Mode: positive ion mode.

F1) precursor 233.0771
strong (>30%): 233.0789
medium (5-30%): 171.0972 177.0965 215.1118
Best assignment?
Best ion formula, uncertain: C11H14NaO4+. A better scan would help confirm this. Retention time: 2.6 min.

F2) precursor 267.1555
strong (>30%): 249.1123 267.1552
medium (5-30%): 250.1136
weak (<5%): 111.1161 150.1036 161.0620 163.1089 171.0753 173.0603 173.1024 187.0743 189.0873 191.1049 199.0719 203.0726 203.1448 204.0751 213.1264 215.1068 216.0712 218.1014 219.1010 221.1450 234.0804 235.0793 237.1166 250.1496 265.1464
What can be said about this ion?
The ion is C13H24NaO4+. A better scan would help confirm this. Retention time: 2.6 min.

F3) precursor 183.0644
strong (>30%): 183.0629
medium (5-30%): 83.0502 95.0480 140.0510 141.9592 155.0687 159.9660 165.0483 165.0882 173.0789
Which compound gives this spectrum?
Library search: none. No confident formula. Losses from the precursor: CO to 155.0687. Fragments with one fitting formula: 83.0502 C5H7O+. Retention time: 2.6 min.

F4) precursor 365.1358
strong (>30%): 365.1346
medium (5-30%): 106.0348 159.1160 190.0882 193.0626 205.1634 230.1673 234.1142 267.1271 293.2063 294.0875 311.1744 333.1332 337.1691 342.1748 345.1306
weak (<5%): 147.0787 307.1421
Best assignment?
Best ion formula, uncertain: C20H22NaO5+. Another ion of the same compound would help confirm this. Retention time: 2.6 min.

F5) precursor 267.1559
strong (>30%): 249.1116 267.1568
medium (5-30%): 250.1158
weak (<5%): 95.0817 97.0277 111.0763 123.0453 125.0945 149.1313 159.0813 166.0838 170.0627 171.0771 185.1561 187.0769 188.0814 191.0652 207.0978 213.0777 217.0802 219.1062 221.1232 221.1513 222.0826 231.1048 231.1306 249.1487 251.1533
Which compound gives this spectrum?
The ion is C13H24NaO4+. Retention time: 2.6 min.

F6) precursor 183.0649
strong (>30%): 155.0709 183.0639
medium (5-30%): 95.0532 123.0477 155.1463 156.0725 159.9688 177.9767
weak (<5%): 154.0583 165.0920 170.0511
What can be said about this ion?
The ion is C9H11O4+. A better scan would help confirm this. Retention time: 2.6 min.

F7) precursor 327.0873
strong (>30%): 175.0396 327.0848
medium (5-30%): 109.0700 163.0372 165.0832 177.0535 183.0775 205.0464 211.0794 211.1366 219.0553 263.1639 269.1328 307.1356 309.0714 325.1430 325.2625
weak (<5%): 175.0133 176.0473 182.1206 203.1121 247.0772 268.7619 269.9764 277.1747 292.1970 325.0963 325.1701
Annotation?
The ion is C18H15O6+. A better scan would help confirm this. Confidence 0.92. Retention time: 2.6 min.
Fragment ions: m/z 175.0396 C10H7O3+ (C8H8O3 lost) | m/z 177.0535 C10H9O3+ (C8H6O3 lost) | m/z 327.0848 C18H15O6+ (precursor)

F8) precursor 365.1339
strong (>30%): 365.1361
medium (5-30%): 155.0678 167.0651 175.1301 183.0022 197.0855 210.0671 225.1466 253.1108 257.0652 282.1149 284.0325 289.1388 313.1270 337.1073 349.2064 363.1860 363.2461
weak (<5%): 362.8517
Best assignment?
Best ion formula, uncertain: C20H22NaO5+. Another ion of the same compound would help confirm this. Retention time: 2.7 min.

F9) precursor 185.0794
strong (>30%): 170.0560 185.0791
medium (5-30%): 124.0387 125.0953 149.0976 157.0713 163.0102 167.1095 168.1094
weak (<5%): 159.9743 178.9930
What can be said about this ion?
C9H13O4+; most likely C9H12O4 as [M+H]+. No structure assigned. A better scan would help confirm this. Confidence 0.84. Retention time: 2.7 min.
Possible structures for C9H12O4 [M+H]+ (probability): ubiquinol-0, COc1c(O)cc(C)c(O)c1OC (0.16) | 2,3,5-trimethoxyphenol, COc1cc(O)c(OC)c(OC)c1 (0.06) | 3,4,5-Trimethoxyphenol, COc1cc(O)cc(OC)c1OC (0.05) | 2,4,5-trimethoxyphenol, COc1cc(OC)c(OC)cc1O (0.04) | not listed (0.69)

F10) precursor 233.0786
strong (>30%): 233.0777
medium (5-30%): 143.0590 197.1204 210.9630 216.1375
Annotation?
The ion is C11H14NaO4+. A better scan would help confirm this. Retention time: 2.7 min.

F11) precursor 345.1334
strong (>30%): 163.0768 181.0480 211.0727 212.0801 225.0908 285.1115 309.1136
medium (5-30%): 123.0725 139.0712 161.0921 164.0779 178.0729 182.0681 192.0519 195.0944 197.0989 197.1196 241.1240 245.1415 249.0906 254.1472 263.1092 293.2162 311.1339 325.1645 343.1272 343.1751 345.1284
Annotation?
The ion is C19H21O6+. A better scan would help confirm this. Much of the strong signal is not assigned to this ion. Retention time: 2.7 min.

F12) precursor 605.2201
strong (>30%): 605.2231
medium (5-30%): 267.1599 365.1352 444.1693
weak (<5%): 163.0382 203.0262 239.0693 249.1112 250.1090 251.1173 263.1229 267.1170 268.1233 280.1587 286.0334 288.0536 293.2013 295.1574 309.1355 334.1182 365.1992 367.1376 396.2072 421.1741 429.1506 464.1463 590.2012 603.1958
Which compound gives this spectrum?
Best ion formula, uncertain: C28H38NaO13+. A better scan would help confirm this. Confidence 0.88. Retention time: 2.7 min.
Fragment ions: m/z 163.0382 C9H7O3+ | m/z 263.1229 C13H20NaO4+ | m/z 267.1170 C21H15+ | m/z 267.1599 C15H23O4+ | m/z 365.1352 C20H22NaO5+ | m/z 605.2231 C28H38NaO13+ (precursor)

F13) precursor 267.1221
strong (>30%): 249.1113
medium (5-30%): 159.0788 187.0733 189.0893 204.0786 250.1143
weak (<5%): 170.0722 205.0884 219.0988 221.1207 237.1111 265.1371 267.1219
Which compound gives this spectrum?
C14H19O5+; most likely C14H18O5 as [M+H]+. No structure assigned. A better scan would help confirm this. Confidence 0.77. Retention time: 2.7 min.
Fragment ions: m/z 189.0893 C12H13O2+ (C2H6O3 lost) | m/z 249.1113 C14H17O4+ (H2O lost) | m/z 267.1219 C14H19O5+ (precursor)

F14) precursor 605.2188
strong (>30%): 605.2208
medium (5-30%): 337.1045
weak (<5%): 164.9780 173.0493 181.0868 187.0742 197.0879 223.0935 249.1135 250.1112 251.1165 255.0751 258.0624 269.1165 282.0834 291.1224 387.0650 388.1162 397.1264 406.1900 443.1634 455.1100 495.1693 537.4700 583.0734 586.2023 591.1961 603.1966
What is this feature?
Tentatively Lyoniresinol 9'-glucoside, COc1cc(C2c3c(cc(OC)c(O)c3OC)CC(CO)C2COC2OC(CO)C(O)C(O)C2O)cc(OC)c1O or a related isomer (C28H38O13, [M+Na]+). Confidence 0.61. Retention time: 2.7 min.
Fragment ions: m/z 181.0868 C10H13O3+ | m/z 187.0742 C12H11O2+ | m/z 223.0935 C10H16NaO4+ | m/z 249.1135 C14H17O4+ | m/z 291.1224 C16H19O5+ | m/z 337.1045 C18H18NaO5+ | m/z 387.0650 C17H16NaO9+ | m/z 397.1264 C20H22NaO7+ | m/z 443.1634 C22H28NaO8+ (C6H10O5 lost) | m/z 605.2208 C28H38NaO13+ (precursor)
Possible structures for C28H38O13 [M+Na]+ (probability): Lyoniresinol 9'-glucoside, COc1cc(C2c3c(cc(OC)c(O)c3OC)CC(CO)C2COC2OC(CO)C(O)C(O)C2O)cc(OC)c1O (0.61) | Lyoniresinol 9-glucoside, COc1cc(C2c3c(cc(OC)c(O)c3OC)CC(COC3OC(CO)C(O)C(O)C3O)C2CO)cc(OC)c1O (0.20) | Tortoside B (Manglieside E), COc1cc(C2OCC(Cc3cc(OC)c(OC4OC(CO)C(O)C(O)C4O)c(OC)c3)C2CO)cc(OC)c1O (0.04) | not listed (0.15)

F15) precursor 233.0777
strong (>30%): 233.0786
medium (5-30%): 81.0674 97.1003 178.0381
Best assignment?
C11H14NaO4+; most likely C11H14O4 as [M+Na]+. No structure assigned. Confidence 0.77. Retention time: 2.7 min.
Fragment ions: m/z 97.1003 C7H13+ (C4HNaO4 lost) | m/z 233.0786 C11H14NaO4+ (precursor)

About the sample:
Mass spectrometer: maXis
Run type: blank
Data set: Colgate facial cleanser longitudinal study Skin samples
Keywords: Facial cleanser, skin, temporal
